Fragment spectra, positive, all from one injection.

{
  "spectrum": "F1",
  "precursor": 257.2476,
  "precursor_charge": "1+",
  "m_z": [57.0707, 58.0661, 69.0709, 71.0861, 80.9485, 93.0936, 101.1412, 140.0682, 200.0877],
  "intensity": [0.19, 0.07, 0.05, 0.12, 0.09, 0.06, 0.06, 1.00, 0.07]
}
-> Likely formula C16H32O2 ([M+H]+, ion C16H33O2+). Some main peaks are unassigned, so the spectrum may be mixed. Eluted at 494 s.

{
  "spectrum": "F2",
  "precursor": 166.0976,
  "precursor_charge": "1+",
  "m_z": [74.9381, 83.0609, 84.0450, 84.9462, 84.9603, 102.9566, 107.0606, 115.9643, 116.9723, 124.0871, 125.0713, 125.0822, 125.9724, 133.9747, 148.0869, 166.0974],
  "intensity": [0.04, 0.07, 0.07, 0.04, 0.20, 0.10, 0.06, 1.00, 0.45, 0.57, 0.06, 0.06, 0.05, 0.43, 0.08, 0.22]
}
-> Ion formula C8H12N3O+; adduct and structure open. A better scan would help confirm this. Some main peaks are unassigned, so the spectrum may be mixed. Eluted at 500 s.

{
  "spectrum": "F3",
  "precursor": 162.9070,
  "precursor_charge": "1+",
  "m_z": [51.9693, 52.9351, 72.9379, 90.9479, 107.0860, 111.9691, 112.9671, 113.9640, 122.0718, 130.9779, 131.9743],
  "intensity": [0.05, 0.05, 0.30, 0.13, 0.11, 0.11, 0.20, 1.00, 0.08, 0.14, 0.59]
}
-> Likely inorganic or metal-containing ion. Estimated probability 0.80. Eluted at 501 s.

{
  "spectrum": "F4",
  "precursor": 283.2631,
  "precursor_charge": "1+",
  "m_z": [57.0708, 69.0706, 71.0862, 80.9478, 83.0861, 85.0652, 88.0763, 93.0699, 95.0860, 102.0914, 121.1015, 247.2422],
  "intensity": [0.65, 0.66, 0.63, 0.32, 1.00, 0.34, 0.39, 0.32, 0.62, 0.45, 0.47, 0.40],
  "assignment": ["C4H9+", "C5H9+", "C5H11+", "", "C6H11+", "C5H9O+ (loss of C13H26O)", "", "C7H9+ (loss of C11H26O2)", "C7H11+ (loss of C11H24O2)", "", "C9H13+ (loss of C9H22O2)", "C18H31+ (loss of 2 H2O)"]
}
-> A weak lead: FA 18:1, C18H34O2, [M+H]+. Estimated probability 0.59. Eluted at 501 s.

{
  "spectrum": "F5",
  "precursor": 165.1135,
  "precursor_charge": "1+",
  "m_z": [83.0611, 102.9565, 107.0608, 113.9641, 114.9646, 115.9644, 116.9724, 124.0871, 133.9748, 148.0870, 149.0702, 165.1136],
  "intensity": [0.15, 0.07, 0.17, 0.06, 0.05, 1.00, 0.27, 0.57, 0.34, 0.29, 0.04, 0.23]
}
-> Best ion formula, uncertain: C8H13N4+. Some main peaks are unassigned, so the spectrum may be mixed. Eluted at 502 s.

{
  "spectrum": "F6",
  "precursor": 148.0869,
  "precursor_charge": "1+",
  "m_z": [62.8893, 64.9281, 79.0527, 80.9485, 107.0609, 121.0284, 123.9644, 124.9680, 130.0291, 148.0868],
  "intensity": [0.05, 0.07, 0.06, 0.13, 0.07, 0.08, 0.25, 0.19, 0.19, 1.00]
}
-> Best ion formula, uncertain: C8H10N3+. Eluted at 506 s.

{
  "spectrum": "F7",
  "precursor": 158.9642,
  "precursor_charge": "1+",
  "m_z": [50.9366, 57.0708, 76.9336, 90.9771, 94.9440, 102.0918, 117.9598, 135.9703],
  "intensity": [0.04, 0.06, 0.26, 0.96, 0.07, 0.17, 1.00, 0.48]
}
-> Likely inorganic or metal-containing ion. Estimated probability 0.80. Eluted at 507 s.

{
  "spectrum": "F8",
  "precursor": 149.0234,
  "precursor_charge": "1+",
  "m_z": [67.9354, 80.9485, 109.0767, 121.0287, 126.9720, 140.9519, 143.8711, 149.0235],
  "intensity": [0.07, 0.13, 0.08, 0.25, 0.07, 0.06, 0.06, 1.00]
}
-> Best ion formula, uncertain: C8H5O3+. Eluted at 510 s.

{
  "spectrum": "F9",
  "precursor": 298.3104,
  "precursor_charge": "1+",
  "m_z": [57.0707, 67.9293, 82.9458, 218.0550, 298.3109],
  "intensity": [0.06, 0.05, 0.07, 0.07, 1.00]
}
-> Ion formula C19H40NO+; adduct and structure open. Eluted at 516 s.

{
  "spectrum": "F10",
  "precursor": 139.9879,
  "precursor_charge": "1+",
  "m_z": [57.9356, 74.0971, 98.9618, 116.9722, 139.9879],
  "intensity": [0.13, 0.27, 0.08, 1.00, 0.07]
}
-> Likely inorganic or metal-containing ion. A better scan would help confirm this. Estimated probability 0.78. Eluted at 517 s.

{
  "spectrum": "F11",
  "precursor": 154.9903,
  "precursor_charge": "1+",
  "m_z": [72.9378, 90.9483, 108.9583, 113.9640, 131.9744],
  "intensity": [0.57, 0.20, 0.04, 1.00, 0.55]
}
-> Likely inorganic or metal-containing ion. Estimated probability 0.80. Eluted at 518 s.

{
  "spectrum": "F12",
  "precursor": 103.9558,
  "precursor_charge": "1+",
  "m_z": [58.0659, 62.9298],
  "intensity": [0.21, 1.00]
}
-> Likely inorganic or metal-containing ion. A better scan would help confirm this. Estimated probability 0.74. Eluted at 522 s.

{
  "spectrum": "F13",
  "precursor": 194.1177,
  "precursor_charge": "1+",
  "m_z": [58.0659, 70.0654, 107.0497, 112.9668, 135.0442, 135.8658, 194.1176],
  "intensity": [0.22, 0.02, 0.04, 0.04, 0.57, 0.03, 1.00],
  "assignment": ["C3H8N+ (loss of C8H8O2)", "C4H8N+ (loss of C7H8O2)", "C7H7O+ (loss of C4H9NO)", "", "C8H7O2+ (loss of C3H9N)", "", "C11H16NO2+ precursor"]
}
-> Tentatively (4-carboxyphenyl)methyl-trimethylazanium, C[N+](C)(C)Cc1ccc(C(=O)O)cc1 (C11H16NO2, [M]+). Estimated probability 0.58. Eluted at 522 s.
Structure candidates for C11H16NO2 [M]+, most likely first: (4-carboxyphenyl)methyl-trimethylazanium, C[N+](C)(C)Cc1ccc(C(=O)O)cc1, p=0.58 | (3-carboxyphenyl)methyl-trimethylazanium, C[N+](C)(C)Cc1cccc(C(=O)O)c1, p=0.06 | something else, p=0.36

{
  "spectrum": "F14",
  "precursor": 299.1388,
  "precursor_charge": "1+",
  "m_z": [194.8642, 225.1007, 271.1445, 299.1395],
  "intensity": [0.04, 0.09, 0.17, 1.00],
  "assignment": ["", "", "C16H19N2O2+ (loss of CO)", "C17H19N2O3+ precursor"]
}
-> Likely formula C17H18N2O3 ([M+H]+, ion C17H19N2O3+). Estimated probability 0.79. Eluted at 527 s.

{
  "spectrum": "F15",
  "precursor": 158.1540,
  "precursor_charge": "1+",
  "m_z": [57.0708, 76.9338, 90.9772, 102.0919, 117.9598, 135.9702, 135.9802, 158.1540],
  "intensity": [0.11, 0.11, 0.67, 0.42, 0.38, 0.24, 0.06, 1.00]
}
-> Likely formula C9H19NO ([M+H]+, ion C9H20NO+). Eluted at 531 s.

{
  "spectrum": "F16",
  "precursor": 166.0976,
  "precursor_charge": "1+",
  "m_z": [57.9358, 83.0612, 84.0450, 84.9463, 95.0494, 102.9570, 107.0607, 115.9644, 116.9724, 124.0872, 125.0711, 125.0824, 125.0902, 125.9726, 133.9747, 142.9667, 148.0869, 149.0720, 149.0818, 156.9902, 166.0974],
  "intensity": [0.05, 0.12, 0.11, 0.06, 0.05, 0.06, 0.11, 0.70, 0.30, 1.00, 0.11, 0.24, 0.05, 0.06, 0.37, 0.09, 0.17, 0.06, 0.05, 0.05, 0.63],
  "assignment": ["", "C4H7N2+ (loss of C4H5NO)", "C4H6NO+ (loss of C4H6N2)", "", "C6H7O+ (loss of C2H5N3)", "", "C6H7N2+ (loss of C2H5NO)", "", "", "C6H10N3+ (loss of C2H2O)", "C6H9N2O+ (loss of C2H3N)", "", "", "", "", "", "C8H10N3+ (loss of H2O)", "C8H9N2O+ (loss of NH3)", "", "", "C8H12N3O+ precursor"]
}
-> Likely formula C8H11N3O ([M+H]+, ion C8H12N3O+). A better scan would help confirm this. Estimated probability 0.88. Eluted at 531 s.

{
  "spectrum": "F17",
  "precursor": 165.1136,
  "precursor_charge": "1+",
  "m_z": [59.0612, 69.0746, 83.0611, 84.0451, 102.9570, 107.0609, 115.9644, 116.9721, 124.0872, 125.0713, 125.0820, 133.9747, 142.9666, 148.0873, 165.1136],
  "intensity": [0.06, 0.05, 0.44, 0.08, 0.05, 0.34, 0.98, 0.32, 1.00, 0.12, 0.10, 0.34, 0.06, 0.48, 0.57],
  "assignment": ["C2H7N2+ (loss of C6H6N2)", "", "C4H7N2+ (loss of C4H6N2)", "", "", "C6H7N2+ (loss of C2H6N2)", "", "", "C6H10N3+ (loss of C2H3N)", "", "C5H9N4+ (loss of C3H4)", "", "", "C8H10N3+ (loss of NH3)", "C8H13N4+ precursor"]
}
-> Best ion formula, uncertain: C8H13N4+. Estimated probability 0.88. Eluted at 533 s.

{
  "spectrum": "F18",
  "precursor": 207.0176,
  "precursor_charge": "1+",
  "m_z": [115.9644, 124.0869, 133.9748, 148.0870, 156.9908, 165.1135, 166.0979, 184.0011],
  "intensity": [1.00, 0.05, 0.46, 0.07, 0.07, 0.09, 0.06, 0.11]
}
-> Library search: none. No confident formula. Eluted at 535 s.

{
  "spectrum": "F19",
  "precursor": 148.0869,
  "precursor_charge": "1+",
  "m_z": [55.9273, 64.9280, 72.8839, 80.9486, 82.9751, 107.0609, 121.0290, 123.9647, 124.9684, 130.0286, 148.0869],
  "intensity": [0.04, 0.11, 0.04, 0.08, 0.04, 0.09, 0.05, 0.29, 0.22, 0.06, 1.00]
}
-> Best ion formula, uncertain: C8H10N3+. Eluted at 536 s.

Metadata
Sample origin: Rattus norvegicus
MS platform: Q Exactive
Sleep: sleep deprivation
Treatment: prebiotic diet (GOS and polydextrose)
Latitude and longitude as deposited: 42.06 N, 87.67 W
Strain: Sprague Dawley
Method: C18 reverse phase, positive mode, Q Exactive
Extract: methanol-water methanol-water (4:1)
Time: time point 4
Material: blood plasma
Study: ONR Primary - Stool and Plasma
Accession: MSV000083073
